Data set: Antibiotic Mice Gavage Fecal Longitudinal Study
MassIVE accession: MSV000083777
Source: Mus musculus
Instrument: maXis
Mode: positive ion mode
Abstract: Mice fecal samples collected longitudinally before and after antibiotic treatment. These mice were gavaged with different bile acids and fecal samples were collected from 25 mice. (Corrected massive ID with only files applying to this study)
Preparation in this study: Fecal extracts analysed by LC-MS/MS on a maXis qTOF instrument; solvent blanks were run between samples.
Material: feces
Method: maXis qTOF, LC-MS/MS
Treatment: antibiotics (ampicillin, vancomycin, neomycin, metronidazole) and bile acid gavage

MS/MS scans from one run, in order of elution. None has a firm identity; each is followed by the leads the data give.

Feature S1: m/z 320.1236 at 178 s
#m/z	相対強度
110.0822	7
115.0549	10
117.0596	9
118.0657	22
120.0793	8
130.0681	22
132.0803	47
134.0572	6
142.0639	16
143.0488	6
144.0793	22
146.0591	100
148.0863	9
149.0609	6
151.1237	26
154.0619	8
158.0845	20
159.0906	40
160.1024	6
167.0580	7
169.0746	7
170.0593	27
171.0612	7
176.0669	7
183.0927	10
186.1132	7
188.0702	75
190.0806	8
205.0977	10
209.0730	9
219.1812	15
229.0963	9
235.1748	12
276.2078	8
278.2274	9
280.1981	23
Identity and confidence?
Tentatively O=C(CCC(=O)NC(Cc1c[nH]c2ccccc12)C(=O)O)NO or a related isomer (C15H17N3O5, [M+H]+). Likely class: Carboxylic acids and derivatives.
Peak formulas, by exact mass: 115.0549 C9H7+; 118.0657 C8H8N+; 132.0803 C9H10N+; 143.0488 C10H7O+; 146.0591 C9H8NO+; 148.0863 C8H10N3+; 151.1237 C9H15N2+; 158.0845 C10H10N2+•; 159.0906 C10H11N2+; 170.0593 C11H8NO+; 176.0669 C5H10N3O4+; 188.0702 C11H10NO2+; 205.0977 C11H13N2O2+; 229.0963 C13H13N2O2+ loss of C2H5NO3

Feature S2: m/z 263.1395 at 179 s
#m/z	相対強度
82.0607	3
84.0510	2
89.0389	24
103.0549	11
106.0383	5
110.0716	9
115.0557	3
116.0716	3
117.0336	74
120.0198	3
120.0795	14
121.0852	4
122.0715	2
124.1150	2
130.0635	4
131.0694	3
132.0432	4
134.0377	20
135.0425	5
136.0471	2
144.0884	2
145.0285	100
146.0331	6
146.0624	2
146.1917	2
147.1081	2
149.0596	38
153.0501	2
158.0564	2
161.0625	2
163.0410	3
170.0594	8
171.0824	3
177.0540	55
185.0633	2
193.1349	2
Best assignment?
C14H19N2O3+; most likely C14H18N2O3 as [M+H]+. No structure assigned. Likely class: Cinnamic acids and derivatives.
Structure candidates for C14H18N2O3 [M+H]+, most likely first: COc1cc(C=CC(=O)N2CCNCC2)ccc1O 33%; not listed 67%
Peak formulas, by exact mass: 89.0389 C7H5+; 103.0549 C8H7+; 117.0336 C8H5O+; 132.0432 C8H6NO+; 145.0285 C9H5O2+; 149.0596 C9H9O2+; 170.0594 C11H8NO+ loss of C3H11NO2; 177.0540 C10H9O3+ loss of C4H10N2

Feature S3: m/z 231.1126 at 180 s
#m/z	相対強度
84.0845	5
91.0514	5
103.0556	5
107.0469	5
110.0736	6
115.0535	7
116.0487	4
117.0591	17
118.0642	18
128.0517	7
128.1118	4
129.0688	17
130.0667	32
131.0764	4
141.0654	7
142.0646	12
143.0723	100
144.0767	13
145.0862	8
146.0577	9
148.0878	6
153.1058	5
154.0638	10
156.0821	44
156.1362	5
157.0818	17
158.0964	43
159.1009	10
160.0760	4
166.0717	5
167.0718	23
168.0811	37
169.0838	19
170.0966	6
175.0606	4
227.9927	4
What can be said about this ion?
Tentatively Tetrahydroharman-3-carboxylic acid, CC1NC(C(=O)O)Cc2c1[nH]c1ccccc21 (C13H14N2O2, [M+H]+). Likely class: Harmala alkaloids.
Structure candidates for C13H14N2O2 [M+H]+, most likely first: Tetrahydroharman-3-carboxylic acid, CC1NC(C(=O)O)Cc2c1[nH]c1ccccc21 70%; CC1c2c([nH]c3ccccc23)CNC1C(=O)O 4%; not listed 26%
Peak formulas, by exact mass: 115.0535 C9H7+; 116.0487 C8H6N+; 118.0642 C8H8N+; 129.0688 C10H9+; 141.0654 C6H9N2O2+ loss of C7H6; 142.0646 C10H8N+ loss of C3H7NO2; 143.0723 C10H9N+•; 158.0964 C11H12N+ loss of C2H3NO2; 167.0718 C12H9N+•; 168.0811 C12H10N+ loss of CH5NO2; 170.0966 C12H12N+ loss of CH3NO2

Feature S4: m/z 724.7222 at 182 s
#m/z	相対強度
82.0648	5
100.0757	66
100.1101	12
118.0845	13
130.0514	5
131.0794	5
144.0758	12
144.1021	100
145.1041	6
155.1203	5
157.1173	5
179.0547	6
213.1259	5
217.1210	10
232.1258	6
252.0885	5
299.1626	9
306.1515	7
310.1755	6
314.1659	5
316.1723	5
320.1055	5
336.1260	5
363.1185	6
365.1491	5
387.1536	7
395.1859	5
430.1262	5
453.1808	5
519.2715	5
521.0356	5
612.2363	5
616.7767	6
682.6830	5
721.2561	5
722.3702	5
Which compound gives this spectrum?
Low-mass fragments fit 144.1021 C7H14NO2+, 144.0758 C5H10N3O2+, 82.0648 C5H8N+.

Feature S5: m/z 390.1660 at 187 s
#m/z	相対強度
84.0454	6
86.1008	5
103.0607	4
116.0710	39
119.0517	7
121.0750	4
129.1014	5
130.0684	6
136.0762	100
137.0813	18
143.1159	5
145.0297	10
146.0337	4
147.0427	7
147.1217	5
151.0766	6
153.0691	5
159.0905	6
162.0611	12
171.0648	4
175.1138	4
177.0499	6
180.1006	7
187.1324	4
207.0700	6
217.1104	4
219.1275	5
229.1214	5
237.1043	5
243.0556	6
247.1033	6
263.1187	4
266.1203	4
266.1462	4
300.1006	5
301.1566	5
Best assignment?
C19H24N3O6+; most likely C19H23N3O6 as [M+H]+. No structure assigned. Likely class: Carboxylic acids and derivatives.
Structure candidates for C19H23N3O6 [M+H]+, most likely first: O=C1CCC(C(=O)NC(Cc2ccc(O)cc2)C(=O)N2CCCC2C(=O)O)N1 15%; not listed 85%
Peak formulas, by exact mass: 116.0710 C5H10NO2+; 121.0750 C7H9N2+; 129.1014 C6H13N2O+; 136.0762 C8H10NO+; 153.0691 C12H9+; 159.0905 C10H11N2+; 171.0648 C8H11O4+; 177.0499 C5H9N2O5+; 180.1006 C10H14NO2+; 187.1324 C10H19O3+; 229.1214 C15H17O2+; 263.1187 C17H15N2O+

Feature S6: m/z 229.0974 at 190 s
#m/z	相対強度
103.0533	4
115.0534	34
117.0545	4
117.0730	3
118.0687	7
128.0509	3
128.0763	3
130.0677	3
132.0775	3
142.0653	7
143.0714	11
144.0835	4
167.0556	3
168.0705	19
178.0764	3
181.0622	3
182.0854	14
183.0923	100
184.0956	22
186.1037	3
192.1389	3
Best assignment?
C13H13N2O2+; most likely C13H12N2O2 as [M+H]+. No structure assigned. This scan alone may not settle the call.
Structure candidates for C13H12N2O2 [M+H]+, most likely first: CC1=NC(C(=O)O)Cc2c1[nH]c1ccccc21 32%; CC1=NCC(C(=O)O)c2c1[nH]c1ccccc21 4%; not listed 64%
Peak formulas, by exact mass: 115.0534 C9H7+; 142.0653 C10H8N+ loss of C3H5NO2; 183.0923 C12H11N2+ loss of CH2O2

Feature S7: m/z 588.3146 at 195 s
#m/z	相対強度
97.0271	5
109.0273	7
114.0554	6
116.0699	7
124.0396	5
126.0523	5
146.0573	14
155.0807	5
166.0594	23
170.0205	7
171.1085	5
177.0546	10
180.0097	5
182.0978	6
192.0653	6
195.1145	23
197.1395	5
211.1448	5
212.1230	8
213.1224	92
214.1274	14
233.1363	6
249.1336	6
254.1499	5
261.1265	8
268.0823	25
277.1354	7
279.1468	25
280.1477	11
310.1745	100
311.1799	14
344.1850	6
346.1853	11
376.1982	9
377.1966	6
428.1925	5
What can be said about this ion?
Low-mass fragments fit 124.0396 C6H6NO2+, 116.0699 C5H10NO2+, 114.0554 C5H8NO2+.

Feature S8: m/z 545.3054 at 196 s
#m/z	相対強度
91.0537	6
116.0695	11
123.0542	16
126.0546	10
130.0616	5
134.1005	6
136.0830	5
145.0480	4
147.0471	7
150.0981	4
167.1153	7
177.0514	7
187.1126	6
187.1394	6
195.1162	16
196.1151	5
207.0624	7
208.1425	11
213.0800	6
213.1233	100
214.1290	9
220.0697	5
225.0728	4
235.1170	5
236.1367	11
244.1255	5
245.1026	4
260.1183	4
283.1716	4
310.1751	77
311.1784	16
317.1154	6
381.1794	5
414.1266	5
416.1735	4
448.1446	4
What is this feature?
C27H41N6O6+; most likely C27H40N6O6 as [M+H]+. No structure assigned.
Peak formulas, by exact mass: 91.0537 C7H7+; 116.0695 C5H10NO2+; 123.0542 C6H7N2O+; 126.0546 C6H8NO2+; 130.0616 C4H8N3O2+; 187.1126 C13H15O+; 195.1162 C15H15+; 207.0624 C7H7N6O2+; 213.1233 C10H17N2O3+; 225.0728 C7H9N6O3+; 235.1170 C10H19O6+; 244.1255 C5H18N5O6+; 260.1183 C17H14N3+; 283.1716 C8H23N6O5+; 310.1751 C15H24N3O4+; 381.1794 C22H25N2O4+

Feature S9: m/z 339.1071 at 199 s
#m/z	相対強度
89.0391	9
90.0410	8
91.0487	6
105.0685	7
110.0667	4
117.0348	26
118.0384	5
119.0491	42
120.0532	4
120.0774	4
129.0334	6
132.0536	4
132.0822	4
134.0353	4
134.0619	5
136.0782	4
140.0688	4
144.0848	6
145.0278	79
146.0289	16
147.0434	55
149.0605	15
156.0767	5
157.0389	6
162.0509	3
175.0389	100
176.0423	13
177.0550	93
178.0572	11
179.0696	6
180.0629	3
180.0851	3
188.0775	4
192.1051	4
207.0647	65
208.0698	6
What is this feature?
C16H19O8+; most likely C16H18O8 as [M+H]+. No structure assigned.
Structure candidates for C16H18O8 [M+H]+, most likely first: COc1cc(C=CC(=O)OCC2OC(=O)CC2O)cc(OC)c1O (in silico) 18%; not listed 82%
Peak formulas, by exact mass: 89.0391 C7H5+; 119.0491 C8H7O+; 129.0334 C9H5O+; 145.0278 C9H5O2+; 147.0434 C9H7O2+; 149.0605 C9H9O2+; 175.0389 C10H7O3+; 177.0550 C10H9O3+; 179.0696 C10H11O3+; 207.0647 C11H11O4+

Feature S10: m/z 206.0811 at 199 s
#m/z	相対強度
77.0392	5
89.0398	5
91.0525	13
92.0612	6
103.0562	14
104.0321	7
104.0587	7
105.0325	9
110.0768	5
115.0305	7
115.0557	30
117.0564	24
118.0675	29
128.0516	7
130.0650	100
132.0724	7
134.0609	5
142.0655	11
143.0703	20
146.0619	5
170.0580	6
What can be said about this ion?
Likely Indolelactic acid, O=C(O)C(O)Cc1c[nH]c2ccccc12 (C11H11NO3, [M+H]+). Likely class: Indoles and derivatives. This scan alone may not settle the call.
Structure candidates for C11H11NO3 [M+H]+, most likely first: Indolelactic acid, O=C(O)C(O)Cc1c[nH]c2ccccc12 84%; not listed 16%
Peak formulas, by exact mass: 77.0392 C6H5+ phenyl; 105.0325 C7H5O+; 117.0564 C8H7N+•; 130.0650 C9H8N+ indolylmethyl (quinolinium); 142.0655 C10H8N+ loss of CH2O2 + H2O

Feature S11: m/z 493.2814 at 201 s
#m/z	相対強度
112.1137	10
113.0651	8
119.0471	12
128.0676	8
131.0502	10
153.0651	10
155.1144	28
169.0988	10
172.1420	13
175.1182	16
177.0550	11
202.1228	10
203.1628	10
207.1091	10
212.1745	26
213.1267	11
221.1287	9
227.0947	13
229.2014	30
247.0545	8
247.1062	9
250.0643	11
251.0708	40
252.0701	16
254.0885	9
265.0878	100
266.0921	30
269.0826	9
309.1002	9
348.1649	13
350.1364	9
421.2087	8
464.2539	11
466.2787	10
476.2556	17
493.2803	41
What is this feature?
C28H37N4O4+; most likely C28H36N4O4 as [M+H]+. No structure assigned. This scan alone may not settle the call.
Structure candidates for C28H36N4O4 [M+H]+, most likely first: O=C1C2c3cc(ccc3OC2c2ccc(O)cc2)C2CC(O)=NCCCN1CCCCNCCCN2 30%; O=C1CC2NCCCCNCCCN(CCCN1)C(=O)C1c3cc2ccc3OC1c1ccc(O)cc1 7%; O=C1CC2NCCCNCCCCN(CCCN1)C(=O)C=Cc1ccc(O)c(c1)Oc1ccc2cc1 6%; O=C1CC2NCCCNCCCCN(CCCN1)C(=O)C1c3c(cccc32)OC1c1ccc(O)cc1 5%; not listed 52%
Peak formulas, by exact mass: 119.0471 C6H5N3+•; 153.0651 C7H9N2O2+; 175.1182 C6H15N4O2+; 177.0550 C10H9O3+; 202.1228 C13H16NO+; 207.1091 C6H15N4O4+; 212.1745 C11H22N3O+; 213.1267 C15H17O+; 221.1287 C12H17N2O2+; 227.0947 C14H13NO2+•; 229.2014 C11H25N4O+; 247.1062 C13H15N2O3+; 251.0708 C16H11O3+; 265.0878 C20H11N+•; 269.0826 C17H9N4+; 464.2539 C27H34N3O4+ loss of CH3N; 476.2556 C28H34N3O4+ loss of NH3; 493.2803 C28H37N4O4+ precursor

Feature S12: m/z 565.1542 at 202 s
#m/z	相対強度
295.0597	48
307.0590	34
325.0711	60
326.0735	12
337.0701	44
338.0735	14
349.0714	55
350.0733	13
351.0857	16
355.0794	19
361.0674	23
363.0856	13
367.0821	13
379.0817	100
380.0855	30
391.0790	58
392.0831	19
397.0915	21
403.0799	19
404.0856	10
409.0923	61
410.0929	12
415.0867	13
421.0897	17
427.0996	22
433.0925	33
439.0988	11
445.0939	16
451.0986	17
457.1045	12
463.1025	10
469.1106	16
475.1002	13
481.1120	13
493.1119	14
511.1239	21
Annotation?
Ion formula C26H29O14+; adduct and structure open. Likely class: Flavonoids.
Peak formulas, by exact mass: 295.0597 C17H11O5+; 307.0590 C18H11O5+; 325.0711 C18H13O6+; 337.0701 C19H13O6+; 351.0857 C20H15O6+; 355.0794 C19H15O7+; 367.0821 C20H15O7+; 397.0915 C21H17O8+; 403.0799 C23H15O7+; 415.0867 C17H19O12+; 421.0897 C23H17O8+; 427.0996 C22H19O9+; 433.0925 C24H17O8+; 445.0939 C25H17O8+; 463.1025 C25H19O9+; 469.1106 C24H21O10+ loss of C2H8O4; 475.1002 C26H19O9+ loss of H10O5; 481.1120 C25H21O10+ loss of CH8O4; 493.1119 C26H21O10+ loss of H8O4; 511.1239 C26H23O11+ loss of 3 H2O

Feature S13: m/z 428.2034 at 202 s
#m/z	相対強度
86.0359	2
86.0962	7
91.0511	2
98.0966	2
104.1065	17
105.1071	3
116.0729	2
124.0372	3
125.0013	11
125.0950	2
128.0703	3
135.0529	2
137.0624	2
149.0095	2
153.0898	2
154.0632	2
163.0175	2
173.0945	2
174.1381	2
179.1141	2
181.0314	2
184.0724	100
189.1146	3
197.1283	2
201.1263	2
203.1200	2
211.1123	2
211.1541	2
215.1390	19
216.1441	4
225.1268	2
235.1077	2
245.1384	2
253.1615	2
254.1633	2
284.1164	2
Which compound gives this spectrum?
Likely the lipid LPC 9:1;O2 (C17H34NO9P, [M+H]+).
Peak formulas, by exact mass: 86.0962 C5H12N+; 104.1065 C5H14NO+; 184.0724 C5H15NO4P+

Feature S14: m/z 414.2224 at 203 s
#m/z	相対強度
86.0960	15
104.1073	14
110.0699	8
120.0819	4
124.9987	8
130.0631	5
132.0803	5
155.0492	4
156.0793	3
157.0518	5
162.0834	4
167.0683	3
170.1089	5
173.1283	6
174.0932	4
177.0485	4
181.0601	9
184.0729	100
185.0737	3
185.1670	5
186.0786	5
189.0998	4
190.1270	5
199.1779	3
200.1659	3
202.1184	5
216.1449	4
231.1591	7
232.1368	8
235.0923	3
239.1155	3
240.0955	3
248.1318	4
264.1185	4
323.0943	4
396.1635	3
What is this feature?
A weak lead: LPC 9:0;O, C17H36NO8P, [M+H]+. This scan alone may not settle the call.
Peak formulas, by exact mass: 86.0960 C5H12N+; 104.1073 C5H14NO+; 124.9987 C2H6O4P+; 132.0803 C9H10N+; 184.0729 C5H15NO4P+; 231.1591 C12H23O4+

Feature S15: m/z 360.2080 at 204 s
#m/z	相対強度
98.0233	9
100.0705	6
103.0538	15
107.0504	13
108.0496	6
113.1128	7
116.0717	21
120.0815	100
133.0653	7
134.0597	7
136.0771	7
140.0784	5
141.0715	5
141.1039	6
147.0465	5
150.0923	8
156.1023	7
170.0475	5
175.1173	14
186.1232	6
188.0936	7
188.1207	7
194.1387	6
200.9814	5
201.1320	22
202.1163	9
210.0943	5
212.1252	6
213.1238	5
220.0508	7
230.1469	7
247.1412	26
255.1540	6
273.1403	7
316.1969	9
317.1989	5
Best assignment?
Low-mass fragments fit 156.1023 C8H14NO2+, 120.0815 C8H10N+, 103.0538 C8H7+, 98.0233 C4H4NO2+.

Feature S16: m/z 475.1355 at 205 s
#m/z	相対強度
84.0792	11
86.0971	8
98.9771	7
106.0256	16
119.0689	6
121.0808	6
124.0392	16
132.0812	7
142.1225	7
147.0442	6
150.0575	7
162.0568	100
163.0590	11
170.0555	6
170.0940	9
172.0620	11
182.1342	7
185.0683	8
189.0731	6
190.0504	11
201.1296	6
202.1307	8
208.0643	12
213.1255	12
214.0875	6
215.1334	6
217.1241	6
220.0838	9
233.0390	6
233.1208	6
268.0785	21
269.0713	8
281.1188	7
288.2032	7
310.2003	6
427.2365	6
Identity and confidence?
Low-mass fragments fit 132.0812 C9H10N+, 86.0971 C5H12N+.
